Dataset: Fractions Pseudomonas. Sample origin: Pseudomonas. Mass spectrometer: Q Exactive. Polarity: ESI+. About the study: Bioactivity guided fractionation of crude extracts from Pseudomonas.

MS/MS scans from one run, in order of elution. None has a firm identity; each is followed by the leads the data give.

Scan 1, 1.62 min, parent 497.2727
# very strong (50-100%)
230.114 [C9H16N3O4+]
# strong (20-50%)
155.082 [C7H11N2O2+]
# medium (5-20%)
86.097 [C5H12N+],127.086 [C6H11N2O+],133.061 [C4H9N2O3+],213.087 [C9H13N2O4+]
Tentatively CCC(C)C(NC(=O)C1CCCN1C(=O)CN)C(=O)N1CCCC1C(=O)NC(CC(N)=O)C(=O)O or a related isomer (C22H36N6O7, [M+H]+). Class: Polypeptides. Confidence 0.52.
Structure candidates for C22H36N6O7 [M+H]+, most likely first: CCC(C)C(NC(=O)C1CCCN1C(=O)CN)C(=O)N1CCCC1C(=O)NC(CC(N)=O)C(=O)O 0.30; CC(C)CC(NC(=O)C1CCCN1C(=O)CN)C(=O)N1CCCC1C(=O)NC(CC(N)=O)C(=O)O (in silico) 0.10; other 0.60

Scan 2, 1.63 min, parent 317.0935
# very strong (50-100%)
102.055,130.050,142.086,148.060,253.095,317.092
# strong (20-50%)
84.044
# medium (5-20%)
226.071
Small ions: 102.055 C4H8NO2+, 84.044 C4H6NO+. Possible markers: 84.044 (glutamate or glutamine fragment).

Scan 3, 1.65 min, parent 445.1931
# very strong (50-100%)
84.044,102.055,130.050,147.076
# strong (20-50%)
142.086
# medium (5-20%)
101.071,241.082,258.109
Reads as magnesium adduct ion (MgC16H36NO9Cl+). Confidence 0.55.
